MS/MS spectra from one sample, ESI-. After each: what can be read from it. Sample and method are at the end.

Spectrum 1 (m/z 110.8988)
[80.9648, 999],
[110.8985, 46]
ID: Reads as inorganic or metal-containing ion. Eluted at 2.6 min. Energy setting: 35.

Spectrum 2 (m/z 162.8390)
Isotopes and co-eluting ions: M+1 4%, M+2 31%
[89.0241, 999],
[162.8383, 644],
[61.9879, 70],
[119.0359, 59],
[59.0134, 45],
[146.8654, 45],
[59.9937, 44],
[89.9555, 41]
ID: Not annotated. Eluted at 2.7 min. Energy setting: 35.

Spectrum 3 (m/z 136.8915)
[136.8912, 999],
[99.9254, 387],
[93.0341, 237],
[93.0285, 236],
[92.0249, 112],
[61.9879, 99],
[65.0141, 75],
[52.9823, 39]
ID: Unassigned. Eluted at 2.6 min. Energy setting: 35.

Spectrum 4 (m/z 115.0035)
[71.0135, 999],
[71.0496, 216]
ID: C4H3O4-; most likely C4H4O4 as [M-H]-. No structure assigned. The spectrum may be mixed. Eluted at 2.6 min. Energy setting: 35.
Peaks:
- 71.0135 C3H3O2-
Candidates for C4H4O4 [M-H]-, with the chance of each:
- 0.28 Fumaric acid, O=C(O)C=CC(=O)O
- 0.04 5,5-dihydroxyfuran-2-one, O=C1C=CC(O)(O)O1
- 0.68 none of these

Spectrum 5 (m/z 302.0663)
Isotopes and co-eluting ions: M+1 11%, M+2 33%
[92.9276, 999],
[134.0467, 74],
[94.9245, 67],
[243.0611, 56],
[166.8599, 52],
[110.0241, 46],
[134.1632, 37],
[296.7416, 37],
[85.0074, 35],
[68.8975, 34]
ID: Ion formula probably C10H13ClN5O4-. Much of the strong signal is not assigned to this ion. Eluted at 2.6 min. Energy setting: 35.

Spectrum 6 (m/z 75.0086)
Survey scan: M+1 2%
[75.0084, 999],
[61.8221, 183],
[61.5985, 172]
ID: Ion formula C2H3O3-; adduct and structure open. A better scan would help confirm this. Eluted at 2.6 min. Energy setting: 35.

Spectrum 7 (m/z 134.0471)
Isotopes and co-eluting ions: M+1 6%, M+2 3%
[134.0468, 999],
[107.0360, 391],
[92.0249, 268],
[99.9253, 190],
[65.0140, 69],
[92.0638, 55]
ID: Likely Adenine, Nc1nc[nH]c2ncnc1-2 (C5H5N5, [M-H]-). Eluted at 2.6 min. Energy setting: 35.
Peaks:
- 134.0468 C5H4N5- precursor
- 107.0360 C4H3N4-
- 92.0249 C4H2N3-
- 65.0140 C3HN2-
Candidates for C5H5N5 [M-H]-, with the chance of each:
- 0.75 Adenine, Nc1nc[nH]c2ncnc1-2
- 0.25 none of these

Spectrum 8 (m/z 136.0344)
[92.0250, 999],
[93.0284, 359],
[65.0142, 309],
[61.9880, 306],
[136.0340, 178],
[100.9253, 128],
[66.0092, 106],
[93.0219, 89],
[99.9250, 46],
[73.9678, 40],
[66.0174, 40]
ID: Ion formula C5H3N4O-; adduct and structure open. What was isolated is the M+1 isotope of that ion. The spectrum may be mixed. Eluted at 2.6 min. Energy setting: 35.

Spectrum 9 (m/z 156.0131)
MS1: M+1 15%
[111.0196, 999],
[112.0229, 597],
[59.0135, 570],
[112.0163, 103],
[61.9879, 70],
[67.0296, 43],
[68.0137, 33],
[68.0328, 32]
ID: C5H3N2O4-; most likely C5H4N2O4 as [M-H]-. No structure assigned. What was isolated is the M+1 isotope of that ion. Eluted at 2.7 min. Energy setting: 35.

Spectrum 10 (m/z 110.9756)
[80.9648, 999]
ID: Likely Hydroxymethanesulfonic acid, O=S(=O)(O)CO (CH4O4S, [M-H]-). The spectrum may be mixed. Eluted at 2.6 min. Energy setting: 35.
Peaks:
- 80.9648 HO3S-
Candidates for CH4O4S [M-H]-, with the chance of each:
- 0.78 Hydroxymethanesulfonic acid, O=S(=O)(O)CO
- 0.22 none of these

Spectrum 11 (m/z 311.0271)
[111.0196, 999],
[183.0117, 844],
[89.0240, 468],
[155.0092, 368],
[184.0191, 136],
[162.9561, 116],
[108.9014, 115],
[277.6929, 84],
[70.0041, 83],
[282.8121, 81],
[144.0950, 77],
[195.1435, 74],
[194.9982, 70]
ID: No confident match or formula. The spectrum may be mixed. Eluted at 2.7 min. Energy setting: 35.

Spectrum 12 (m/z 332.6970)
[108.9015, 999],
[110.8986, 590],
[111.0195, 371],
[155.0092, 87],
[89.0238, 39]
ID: Reads as inorganic or metal-containing ion. Eluted at 2.7 min. Energy setting: 35.

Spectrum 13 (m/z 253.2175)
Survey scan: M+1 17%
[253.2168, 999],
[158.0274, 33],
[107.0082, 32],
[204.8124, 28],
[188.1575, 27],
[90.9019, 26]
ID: Ion formula probably C16H29O2-. May be an in-source fragment. Eluted at 2.6 min. Energy setting: 35.

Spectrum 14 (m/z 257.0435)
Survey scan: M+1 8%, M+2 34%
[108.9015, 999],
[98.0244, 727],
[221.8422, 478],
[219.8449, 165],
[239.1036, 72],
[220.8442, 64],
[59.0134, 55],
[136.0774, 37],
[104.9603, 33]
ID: Reads as inorganic or metal-containing ion. Eluted at 2.7 min. Energy setting: 35.

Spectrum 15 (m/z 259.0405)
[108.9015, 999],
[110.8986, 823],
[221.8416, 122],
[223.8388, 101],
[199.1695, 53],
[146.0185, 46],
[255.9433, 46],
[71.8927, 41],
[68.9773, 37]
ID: Reads as inorganic or metal-containing ion. The spectrum may be mixed. Eluted at 2.7 min. Energy setting: 35.

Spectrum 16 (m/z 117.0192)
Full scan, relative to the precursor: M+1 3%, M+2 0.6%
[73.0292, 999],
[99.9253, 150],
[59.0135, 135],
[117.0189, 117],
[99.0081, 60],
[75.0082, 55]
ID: Tentatively Succinic acid, O=C(O)CCC(=O)O (C4H6O4, [M-H]-). Eluted at 2.5 min. Energy setting: 35.
Peaks:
- 117.0189 C4H5O4- precursor
- 99.0081 C4H3O3-
- 75.0082 C2H3O3-
- 73.0292 C3H5O2-
- 59.0135 C2H3O2-
Candidates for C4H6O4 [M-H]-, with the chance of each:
- 0.63 Succinic acid, O=C(O)CCC(=O)O
- 0.37 none of these

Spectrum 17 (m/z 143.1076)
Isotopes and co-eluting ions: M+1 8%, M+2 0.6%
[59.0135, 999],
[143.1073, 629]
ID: C8H15O2-; most likely C8H16O2 as [M-H]-. No structure assigned. A better scan would help confirm this. Eluted at 2.7 min. Energy setting: 35.
Peaks:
- 143.1073 C8H15O2- precursor
- 59.0135 C2H3O2-
Candidates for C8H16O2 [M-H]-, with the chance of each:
- 0.22 Hexyl acetate, CCCCCCOC(C)=O
- 0.78 none of these

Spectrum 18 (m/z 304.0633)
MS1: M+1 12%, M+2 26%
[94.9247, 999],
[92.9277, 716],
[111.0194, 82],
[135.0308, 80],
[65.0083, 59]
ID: Reads as inorganic or metal-containing ion. A better scan would help confirm this. Eluted at 2.6 min. Energy setting: 35.

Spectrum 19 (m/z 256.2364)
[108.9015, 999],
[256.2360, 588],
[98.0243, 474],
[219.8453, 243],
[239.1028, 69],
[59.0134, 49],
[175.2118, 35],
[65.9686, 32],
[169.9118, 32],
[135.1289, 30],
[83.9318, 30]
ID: Ion formula probably C16H31O2-. What was isolated is the M+1 isotope of that ion. The spectrum may be mixed. Eluted at 2.6 min. Energy setting: 35.

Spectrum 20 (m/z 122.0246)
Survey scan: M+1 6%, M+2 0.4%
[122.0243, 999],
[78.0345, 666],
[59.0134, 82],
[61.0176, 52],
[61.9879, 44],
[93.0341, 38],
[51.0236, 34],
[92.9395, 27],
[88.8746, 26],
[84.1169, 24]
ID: C6H4NO2-; most likely C6H5NO2 as [M-H]-. No structure assigned. Eluted at 2.6 min. Energy setting: 35.
Peaks:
- 122.0243 C6H4NO2- precursor
- 78.0345 C5H4N-
- 51.0236 C4H3-
Candidates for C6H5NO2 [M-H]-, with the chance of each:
- 0.17 nicotinic acid, O=C(O)c1cccnc1
- 0.08 Isonicotinic acid, O=C(O)c1ccncc1
- 0.05 Picolinic acid, O=C(O)c1ccccn1
- 0.70 none of these

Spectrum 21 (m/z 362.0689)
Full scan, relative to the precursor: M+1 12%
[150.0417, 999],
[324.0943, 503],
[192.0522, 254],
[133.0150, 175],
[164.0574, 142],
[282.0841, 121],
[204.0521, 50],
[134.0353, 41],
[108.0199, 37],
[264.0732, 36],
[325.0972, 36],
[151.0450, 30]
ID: C12H15ClN5O6-; most likely C12H15N5O6 as [M+Cl]-. No structure assigned. What was isolated is the M+2 isotope of that ion. Eluted at 2.6 min. Energy setting: 35.

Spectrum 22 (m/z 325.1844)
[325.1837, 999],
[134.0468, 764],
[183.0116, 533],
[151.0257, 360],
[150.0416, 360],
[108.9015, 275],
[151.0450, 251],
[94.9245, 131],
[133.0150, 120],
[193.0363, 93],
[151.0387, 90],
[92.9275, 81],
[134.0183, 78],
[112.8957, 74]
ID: Ion formula probably C18H29O3S-. This spectrum alone may not be enough to confirm it. Much of the strong signal is not assigned to this ion. The spectrum may be mixed. Eluted at 2.7 min. Energy setting: 35.

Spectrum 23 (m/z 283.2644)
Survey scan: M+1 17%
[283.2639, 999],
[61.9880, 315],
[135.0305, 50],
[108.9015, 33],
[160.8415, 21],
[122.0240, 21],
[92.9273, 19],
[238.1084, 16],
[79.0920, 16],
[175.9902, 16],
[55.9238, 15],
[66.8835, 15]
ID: Ion formula probably C18H35O2-. Eluted at 2.6 min. Energy setting: 35.

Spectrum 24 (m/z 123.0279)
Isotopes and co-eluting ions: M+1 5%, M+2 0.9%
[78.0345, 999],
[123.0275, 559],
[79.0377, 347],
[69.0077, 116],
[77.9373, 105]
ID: C6H4NO2-; most likely C6H5NO2 as [M-H]-. No structure assigned. What was isolated is the M+1 isotope of that ion. Eluted at 2.6 min. Energy setting: 35.

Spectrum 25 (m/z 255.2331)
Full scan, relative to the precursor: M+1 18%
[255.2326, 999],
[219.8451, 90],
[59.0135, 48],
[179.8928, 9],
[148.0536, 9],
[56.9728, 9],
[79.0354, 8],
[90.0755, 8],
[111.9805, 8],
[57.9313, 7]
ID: Ion formula probably C16H31O2-. A better scan would help confirm this. Eluted at 2.6 min. Energy setting: 35.

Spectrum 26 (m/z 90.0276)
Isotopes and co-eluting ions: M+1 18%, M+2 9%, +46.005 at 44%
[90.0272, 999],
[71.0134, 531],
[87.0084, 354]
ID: C3H5O3-; most likely C3H6O3 as [M-H]-. No structure assigned. What was isolated is the M+1 isotope of that ion. Eluted at 2.8 min. Energy setting: 35.

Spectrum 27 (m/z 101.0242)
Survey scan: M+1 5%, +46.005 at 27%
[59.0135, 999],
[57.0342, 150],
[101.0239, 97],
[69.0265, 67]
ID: Ion formula probably C4H5O3-. Eluted at 2.7 min. Energy setting: 35.
Peaks:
- 101.0239 C4H5O3- precursor
- 59.0135 C2H3O2-
- 57.0342 C3H5O-

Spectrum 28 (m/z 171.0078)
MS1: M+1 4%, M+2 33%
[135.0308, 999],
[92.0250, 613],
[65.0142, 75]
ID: Ion formula C5H4ClN4O-; adduct and structure open. Eluted at 2.6 min. Energy setting: 35.
Peaks:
- 135.0308 C5H3N4O-
- 92.0250 C4H2N3-
- 65.0142 C3HN2-
Candidates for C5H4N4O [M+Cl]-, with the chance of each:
- 0.30 Hypoxanthine, Oc1ncnc2nc[nH]c12
- 0.70 none of these

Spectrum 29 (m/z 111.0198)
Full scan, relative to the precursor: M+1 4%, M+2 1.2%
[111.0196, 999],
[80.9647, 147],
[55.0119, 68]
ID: Ion formula C4H3N2O2-; adduct and structure open. May be an in-source fragment. Eluted at 2.7 min. Energy setting: 35.

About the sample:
Species: Vibrio cholerae
MS platform: Thermo Fusion Orbitrap
Method: hilic neg
Strain: N16961 background
Material: bacterial cells
Sample: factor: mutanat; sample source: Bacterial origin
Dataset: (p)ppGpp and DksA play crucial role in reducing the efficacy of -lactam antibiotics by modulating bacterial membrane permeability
